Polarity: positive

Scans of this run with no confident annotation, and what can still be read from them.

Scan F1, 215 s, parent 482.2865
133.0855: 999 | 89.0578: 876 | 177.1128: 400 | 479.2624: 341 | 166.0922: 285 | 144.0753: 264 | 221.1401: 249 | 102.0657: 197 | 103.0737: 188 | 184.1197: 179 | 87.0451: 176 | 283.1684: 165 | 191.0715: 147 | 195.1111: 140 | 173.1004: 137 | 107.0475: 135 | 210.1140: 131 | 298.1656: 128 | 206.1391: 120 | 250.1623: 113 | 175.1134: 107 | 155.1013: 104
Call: Small ions: 133.0855 C6H13O3+, 102.0657 C3H8N3O+. Possible markers: 133.0855 (polyethylene glycol unit).

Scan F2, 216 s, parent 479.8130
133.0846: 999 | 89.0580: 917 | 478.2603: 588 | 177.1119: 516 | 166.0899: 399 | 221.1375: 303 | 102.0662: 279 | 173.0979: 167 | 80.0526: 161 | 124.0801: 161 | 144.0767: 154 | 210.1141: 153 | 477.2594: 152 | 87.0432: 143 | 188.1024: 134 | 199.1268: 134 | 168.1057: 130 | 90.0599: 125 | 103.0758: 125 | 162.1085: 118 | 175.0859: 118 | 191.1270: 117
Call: Small ions: 144.0767 C5H10N3O2+, 102.0662 C3H8N3O+.

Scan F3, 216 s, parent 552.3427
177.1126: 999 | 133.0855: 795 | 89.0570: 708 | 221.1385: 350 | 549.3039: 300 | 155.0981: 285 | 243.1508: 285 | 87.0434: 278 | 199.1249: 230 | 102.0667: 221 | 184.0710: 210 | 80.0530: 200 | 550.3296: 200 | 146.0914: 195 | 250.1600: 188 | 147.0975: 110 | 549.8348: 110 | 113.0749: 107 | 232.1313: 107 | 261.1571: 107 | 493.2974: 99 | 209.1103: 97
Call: Small ions: 133.0855 C6H13O3+, 87.0434 C4H7O2+. Possible markers: 133.0855 (polyethylene glycol unit).

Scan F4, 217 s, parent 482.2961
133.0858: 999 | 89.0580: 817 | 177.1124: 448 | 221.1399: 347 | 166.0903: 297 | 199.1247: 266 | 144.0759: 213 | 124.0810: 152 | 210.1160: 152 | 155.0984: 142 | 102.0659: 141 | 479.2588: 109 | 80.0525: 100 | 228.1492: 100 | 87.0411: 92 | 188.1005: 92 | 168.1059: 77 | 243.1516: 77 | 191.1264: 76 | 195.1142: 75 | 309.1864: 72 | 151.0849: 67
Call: Small ions: 144.0759 C5H10N3O2+, 133.0858 C6H13O3+, 102.0659 C3H8N3O+. Possible markers: 133.0858 (polyethylene glycol unit).

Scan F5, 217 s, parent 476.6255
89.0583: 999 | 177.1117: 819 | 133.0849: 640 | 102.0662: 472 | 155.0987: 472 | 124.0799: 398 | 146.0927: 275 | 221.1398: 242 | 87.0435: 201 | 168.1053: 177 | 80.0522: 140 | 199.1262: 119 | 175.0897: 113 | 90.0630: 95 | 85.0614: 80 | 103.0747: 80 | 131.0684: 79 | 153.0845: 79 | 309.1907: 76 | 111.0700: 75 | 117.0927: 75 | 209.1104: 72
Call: Small ions: 102.0662 C3H8N3O+, 87.0435 C4H7O2+.

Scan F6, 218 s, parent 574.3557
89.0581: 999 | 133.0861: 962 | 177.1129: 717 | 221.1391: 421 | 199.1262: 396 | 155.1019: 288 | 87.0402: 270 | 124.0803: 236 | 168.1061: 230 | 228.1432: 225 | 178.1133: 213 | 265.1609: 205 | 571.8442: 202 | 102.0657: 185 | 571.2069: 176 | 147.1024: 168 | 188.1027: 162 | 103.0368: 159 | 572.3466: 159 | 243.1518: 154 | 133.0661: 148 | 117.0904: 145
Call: Small ions: 133.0861 C6H13O3+, 117.0904 C6H13O2+, 102.0657 C3H8N3O+. Possible markers: 133.0861 (polyethylene glycol unit).

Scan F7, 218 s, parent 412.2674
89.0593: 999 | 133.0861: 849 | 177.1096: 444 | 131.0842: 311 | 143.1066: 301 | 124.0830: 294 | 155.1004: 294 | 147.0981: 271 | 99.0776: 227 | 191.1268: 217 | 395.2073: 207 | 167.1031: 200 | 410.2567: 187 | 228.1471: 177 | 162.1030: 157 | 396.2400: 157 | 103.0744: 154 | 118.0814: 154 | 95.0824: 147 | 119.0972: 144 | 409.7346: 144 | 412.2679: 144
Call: Small ions: 143.1066 C8H15O2+, 133.0861 C6H13O3+, 89.0593 C4H9O2+. Possible markers: 133.0861 (polyethylene glycol unit), 89.0593 (polyethylene glycol unit).

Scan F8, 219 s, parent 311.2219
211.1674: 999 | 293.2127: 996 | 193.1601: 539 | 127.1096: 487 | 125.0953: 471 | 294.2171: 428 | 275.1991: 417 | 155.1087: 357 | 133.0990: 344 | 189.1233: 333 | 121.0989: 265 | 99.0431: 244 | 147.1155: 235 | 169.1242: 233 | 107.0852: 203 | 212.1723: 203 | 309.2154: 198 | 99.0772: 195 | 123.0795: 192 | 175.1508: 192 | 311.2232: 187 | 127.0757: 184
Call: Composition C18H31O4+; not identified further. This scan alone may not settle the call.

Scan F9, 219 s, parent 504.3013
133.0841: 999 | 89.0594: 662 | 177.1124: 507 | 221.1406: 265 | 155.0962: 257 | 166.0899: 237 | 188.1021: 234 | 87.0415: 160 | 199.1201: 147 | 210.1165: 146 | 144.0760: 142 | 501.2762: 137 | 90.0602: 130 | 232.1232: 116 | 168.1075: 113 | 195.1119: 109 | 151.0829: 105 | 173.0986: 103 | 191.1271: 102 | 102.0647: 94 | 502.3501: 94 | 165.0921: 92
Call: Composition C21H46NO12+; not identified further. Some main peaks are unassigned, so the spectrum may be mixed.

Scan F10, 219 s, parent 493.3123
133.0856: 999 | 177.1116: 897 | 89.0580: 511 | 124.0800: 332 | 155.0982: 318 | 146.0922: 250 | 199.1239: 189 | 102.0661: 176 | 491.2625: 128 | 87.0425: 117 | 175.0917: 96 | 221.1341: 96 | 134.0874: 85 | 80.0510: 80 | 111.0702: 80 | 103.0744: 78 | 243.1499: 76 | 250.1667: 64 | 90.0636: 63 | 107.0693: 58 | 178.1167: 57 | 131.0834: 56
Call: Small ions: 146.0922 C5H12N3O2+, 133.0856 C6H13O3+, 102.0661 C3H8N3O+. Possible markers: 133.0856 (polyethylene glycol unit).

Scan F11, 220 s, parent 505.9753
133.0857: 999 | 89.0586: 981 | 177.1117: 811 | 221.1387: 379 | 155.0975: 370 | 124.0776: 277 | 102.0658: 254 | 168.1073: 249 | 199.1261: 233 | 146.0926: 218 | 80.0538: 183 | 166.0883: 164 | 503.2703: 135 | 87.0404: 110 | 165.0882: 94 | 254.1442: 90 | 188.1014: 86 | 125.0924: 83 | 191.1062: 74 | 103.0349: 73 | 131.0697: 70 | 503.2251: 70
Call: Small ions: 133.0857 C6H13O3+, 131.0697 C6H11O3+, 102.0658 C3H8N3O+. Possible markers: 133.0857 (polyethylene glycol unit).

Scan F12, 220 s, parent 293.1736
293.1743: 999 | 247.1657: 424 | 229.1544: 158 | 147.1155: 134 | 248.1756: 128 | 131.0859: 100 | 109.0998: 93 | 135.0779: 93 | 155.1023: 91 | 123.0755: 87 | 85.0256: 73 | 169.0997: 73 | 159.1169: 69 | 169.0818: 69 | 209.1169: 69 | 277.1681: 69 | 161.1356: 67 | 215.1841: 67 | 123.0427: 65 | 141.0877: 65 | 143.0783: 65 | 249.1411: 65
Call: Composition C17H25O4+; not identified further. This scan alone may not settle the call.

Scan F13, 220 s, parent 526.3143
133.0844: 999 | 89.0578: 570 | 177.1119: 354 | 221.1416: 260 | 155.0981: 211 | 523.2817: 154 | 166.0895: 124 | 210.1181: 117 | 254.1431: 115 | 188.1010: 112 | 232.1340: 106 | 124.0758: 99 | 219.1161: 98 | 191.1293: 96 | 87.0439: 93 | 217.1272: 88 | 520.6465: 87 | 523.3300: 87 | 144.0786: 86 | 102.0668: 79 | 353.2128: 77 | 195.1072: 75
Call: Best ion formula, uncertain: C24H49NO9P+. This spectrum alone may not be enough to confirm it. Some main peaks are unassigned, so the spectrum may be mixed.

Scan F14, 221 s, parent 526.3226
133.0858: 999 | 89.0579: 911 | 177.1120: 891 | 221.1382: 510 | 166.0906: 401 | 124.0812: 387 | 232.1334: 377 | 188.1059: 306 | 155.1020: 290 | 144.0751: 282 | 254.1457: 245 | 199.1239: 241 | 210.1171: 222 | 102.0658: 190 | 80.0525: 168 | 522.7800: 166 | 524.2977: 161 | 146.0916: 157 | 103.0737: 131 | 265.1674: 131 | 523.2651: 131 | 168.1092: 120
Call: Small ions: 133.0858 C6H13O3+, 102.0658 C3H8N3O+. Possible markers: 133.0858 (polyethylene glycol unit).

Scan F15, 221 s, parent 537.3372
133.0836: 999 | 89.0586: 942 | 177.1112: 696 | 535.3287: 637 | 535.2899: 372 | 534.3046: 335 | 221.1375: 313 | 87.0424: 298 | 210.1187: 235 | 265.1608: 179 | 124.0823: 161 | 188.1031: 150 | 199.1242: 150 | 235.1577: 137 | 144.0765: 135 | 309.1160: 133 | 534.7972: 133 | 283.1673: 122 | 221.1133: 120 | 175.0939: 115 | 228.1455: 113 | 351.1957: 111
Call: Best ion formula, uncertain: C27H54O6PS+. This scan alone may not settle the call.

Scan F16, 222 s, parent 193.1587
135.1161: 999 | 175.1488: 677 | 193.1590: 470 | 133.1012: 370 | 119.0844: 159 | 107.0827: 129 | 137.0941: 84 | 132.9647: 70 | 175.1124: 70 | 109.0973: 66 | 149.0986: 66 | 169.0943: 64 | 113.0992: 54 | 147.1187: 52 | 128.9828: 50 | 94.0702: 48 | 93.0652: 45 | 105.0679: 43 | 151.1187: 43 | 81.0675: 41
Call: Likely formula C13H20O ([M+H]+, ion C13H21O+). This scan alone may not settle the call. (p = 0.74).
Structure candidates for C13H20O [M+H]+, most likely first: Ionone, CC(=O)C=CC1C(C)=CCCC1(C)C 9%; 1-(3-methyl-6-prop-1-en-2-ylcyclohex-2-en-1-yl)propan-2-one, C=C(C)C1CCC(C)=CC1CC(C)=O 5%; pseudoionone, CC(=O)C=CC=C(C)CCC=C(C)C 3%; none of these 83%
Fragment ions: 119.0844 C9H11+ (C4H10O lost); 133.1012 C10H13+ (C3H8O lost); 135.1161 C10H15+ (C3H6O lost); 175.1488 C13H19+ (H2O lost); 193.1590 precursor

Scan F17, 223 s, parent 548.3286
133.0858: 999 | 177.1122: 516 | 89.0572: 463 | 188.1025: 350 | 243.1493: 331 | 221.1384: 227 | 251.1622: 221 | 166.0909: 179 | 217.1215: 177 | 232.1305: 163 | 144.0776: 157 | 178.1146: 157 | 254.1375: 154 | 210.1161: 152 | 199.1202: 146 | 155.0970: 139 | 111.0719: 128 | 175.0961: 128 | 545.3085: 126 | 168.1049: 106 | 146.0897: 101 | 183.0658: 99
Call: Best ion formula, uncertain: C23H50NO13+. This spectrum alone may not be enough to confirm it. (p = 0.54).
Fragment ions: 133.0858 C6H13O3+; 175.0961 C8H15O4+; 183.0658 C9H11O4+; 217.1215 C14H17O2+; 221.1384 C10H21O5+; 254.1375 C13H20NO4+

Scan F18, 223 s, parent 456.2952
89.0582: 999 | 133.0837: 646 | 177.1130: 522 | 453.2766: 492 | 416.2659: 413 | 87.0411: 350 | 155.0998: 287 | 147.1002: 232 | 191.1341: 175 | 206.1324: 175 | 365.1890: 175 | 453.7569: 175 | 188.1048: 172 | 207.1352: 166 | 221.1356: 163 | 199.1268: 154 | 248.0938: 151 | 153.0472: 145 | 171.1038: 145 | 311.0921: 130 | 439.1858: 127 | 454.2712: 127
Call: Best ion formula, uncertain: C24H42NO7+. This scan alone may not settle the call.

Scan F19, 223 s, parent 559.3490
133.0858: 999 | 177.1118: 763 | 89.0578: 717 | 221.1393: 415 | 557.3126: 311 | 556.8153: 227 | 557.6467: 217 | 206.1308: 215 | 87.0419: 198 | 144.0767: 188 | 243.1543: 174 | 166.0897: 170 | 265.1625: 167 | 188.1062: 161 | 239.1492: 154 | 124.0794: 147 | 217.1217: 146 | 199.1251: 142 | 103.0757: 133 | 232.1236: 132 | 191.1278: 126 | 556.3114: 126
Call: Best ion formula, uncertain: C29H51O10+. This scan alone may not settle the call.

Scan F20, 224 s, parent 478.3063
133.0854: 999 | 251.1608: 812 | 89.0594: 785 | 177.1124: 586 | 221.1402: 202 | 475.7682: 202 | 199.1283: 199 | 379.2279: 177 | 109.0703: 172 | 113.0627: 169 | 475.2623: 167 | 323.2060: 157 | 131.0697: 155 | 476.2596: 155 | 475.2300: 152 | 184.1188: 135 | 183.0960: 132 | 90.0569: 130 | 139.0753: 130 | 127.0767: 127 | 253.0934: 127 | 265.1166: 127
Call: Small ions: 139.0753 C8H11O2+, 133.0854 C6H13O3+, 131.0697 C6H11O3+, 89.0594 C4H9O2+. Possible markers: 133.0854 (polyethylene glycol unit), 89.0594 (polyethylene glycol unit).

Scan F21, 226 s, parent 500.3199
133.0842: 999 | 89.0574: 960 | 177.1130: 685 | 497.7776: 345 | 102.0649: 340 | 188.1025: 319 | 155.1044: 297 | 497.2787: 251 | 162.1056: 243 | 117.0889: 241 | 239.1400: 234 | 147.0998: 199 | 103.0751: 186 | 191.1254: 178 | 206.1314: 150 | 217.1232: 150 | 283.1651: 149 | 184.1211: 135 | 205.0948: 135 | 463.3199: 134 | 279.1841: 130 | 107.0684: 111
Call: Best ion formula, uncertain: C26H46NO8+. This scan alone may not settle the call. Some main peaks are unassigned, so the spectrum may be mixed.

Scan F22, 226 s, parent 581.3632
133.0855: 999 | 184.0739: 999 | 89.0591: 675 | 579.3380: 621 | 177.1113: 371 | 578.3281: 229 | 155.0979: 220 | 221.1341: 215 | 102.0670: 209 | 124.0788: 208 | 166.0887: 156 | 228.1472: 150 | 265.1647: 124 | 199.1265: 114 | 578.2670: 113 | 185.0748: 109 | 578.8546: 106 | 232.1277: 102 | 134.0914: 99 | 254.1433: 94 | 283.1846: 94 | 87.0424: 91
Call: Small ions: 133.0855 C6H13O3+, 89.0591 C4H9O2+. Possible markers: 133.0855 (polyethylene glycol unit), 89.0591 (polyethylene glycol unit).
